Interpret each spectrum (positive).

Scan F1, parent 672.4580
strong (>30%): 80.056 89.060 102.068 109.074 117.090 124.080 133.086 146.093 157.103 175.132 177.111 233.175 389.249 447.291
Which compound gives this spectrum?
Small ions: 89.060 C4H9O2+. Eluted at 7.5 min.

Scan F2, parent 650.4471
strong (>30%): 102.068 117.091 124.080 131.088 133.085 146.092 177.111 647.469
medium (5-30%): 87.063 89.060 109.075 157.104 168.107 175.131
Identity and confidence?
Small ions: 117.091 C6H13O2+, 89.060 C4H9O2+. Eluted at 7.5 min.

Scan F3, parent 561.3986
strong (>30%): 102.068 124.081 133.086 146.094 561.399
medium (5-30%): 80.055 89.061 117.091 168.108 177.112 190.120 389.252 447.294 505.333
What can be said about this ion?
Small ions: 117.091 C6H13O2+. Eluted at 7.6 min.

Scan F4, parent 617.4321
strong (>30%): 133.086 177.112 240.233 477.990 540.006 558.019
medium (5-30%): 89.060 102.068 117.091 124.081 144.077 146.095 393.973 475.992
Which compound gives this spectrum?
Small ions: 144.077 C5H10N3O2+. Eluted at 7.6 min.

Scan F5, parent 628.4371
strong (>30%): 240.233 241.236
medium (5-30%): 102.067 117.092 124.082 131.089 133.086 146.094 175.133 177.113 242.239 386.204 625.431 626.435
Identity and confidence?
Small ions: 117.092 C6H13O2+. Eluted at 7.6 min.

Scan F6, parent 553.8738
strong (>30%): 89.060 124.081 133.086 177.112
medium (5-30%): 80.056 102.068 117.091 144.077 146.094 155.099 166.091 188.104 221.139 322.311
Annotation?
Small ions: 144.077 C5H10N3O2+, 117.091 C6H13O2+. Eluted at 7.6 min.

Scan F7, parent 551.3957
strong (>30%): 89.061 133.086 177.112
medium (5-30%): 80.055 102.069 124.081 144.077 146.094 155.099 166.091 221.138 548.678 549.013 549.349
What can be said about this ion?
Small ions: 144.077 C5H10N3O2+. Eluted at 7.6 min.

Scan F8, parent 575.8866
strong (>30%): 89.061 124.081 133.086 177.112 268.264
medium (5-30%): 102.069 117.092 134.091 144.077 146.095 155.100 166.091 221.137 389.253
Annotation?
Small ions: 144.077 C5H10N3O2+. Eluted at 7.6 min.

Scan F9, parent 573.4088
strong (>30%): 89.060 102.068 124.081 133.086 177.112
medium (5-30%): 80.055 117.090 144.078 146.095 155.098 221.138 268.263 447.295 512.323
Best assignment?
Small ions: 89.060 C4H9O2+. Eluted at 7.6 min.

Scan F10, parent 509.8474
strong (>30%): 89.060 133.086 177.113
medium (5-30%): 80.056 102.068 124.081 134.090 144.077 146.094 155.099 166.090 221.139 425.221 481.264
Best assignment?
Small ions: 144.077 C5H10N3O2+, 89.060 C4H9O2+. Eluted at 7.6 min.

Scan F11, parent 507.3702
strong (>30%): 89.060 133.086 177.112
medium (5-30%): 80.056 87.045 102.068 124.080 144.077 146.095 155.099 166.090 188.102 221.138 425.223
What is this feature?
Small ions: 144.077 C5H10N3O2+, 89.060 C4H9O2+. Eluted at 7.6 min.

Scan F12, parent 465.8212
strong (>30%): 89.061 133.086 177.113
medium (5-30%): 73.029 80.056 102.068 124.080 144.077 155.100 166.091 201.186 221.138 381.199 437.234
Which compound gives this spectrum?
Small ions: 144.077 C5H10N3O2+. Eluted at 7.6 min.

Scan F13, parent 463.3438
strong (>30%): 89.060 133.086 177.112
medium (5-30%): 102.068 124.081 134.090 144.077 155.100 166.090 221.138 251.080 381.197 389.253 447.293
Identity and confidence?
Small ions: 144.077 C5H10N3O2+, 89.060 C4H9O2+. Eluted at 7.7 min.

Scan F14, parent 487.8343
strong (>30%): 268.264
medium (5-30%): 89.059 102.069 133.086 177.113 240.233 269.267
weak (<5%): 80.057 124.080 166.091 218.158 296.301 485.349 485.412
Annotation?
Small ions: 89.059 C4H9O2+. Eluted at 7.7 min.

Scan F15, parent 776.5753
strong (>30%): 89.061 [C4H9O2+] 133.086 177.113 591.360 [C26H55O14+] 776.575 [C38H82NO14+ (precursor)]
medium (5-30%): 131.071 [C6H11O3+] 134.089 175.097 [C8H15O4+] 221.139 265.166 [C12H25O6+] 592.362
weak (<5%): 87.045 178.116 309.193
What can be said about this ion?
Tentative composition C38H82NO14+. Eluted at 7.7 min.
Possible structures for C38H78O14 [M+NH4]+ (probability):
CCCCCCCCCCCCOCCOCCOCCOCCOCCOCCOCCOCCOCCOCCOCCOCCOCCO: 42%
other: 58%

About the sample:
Source given for the study: food metagenome
Mass spectrometer: maXis
Extract: ethanol
Method: C18 RP-UHPLC, positive mode, maXis Impact
Project: GFOP - Food - Plate8 normalLQ
Keywords: Global FoodOmics, GFOP, food, beverage, liquid, metabolome
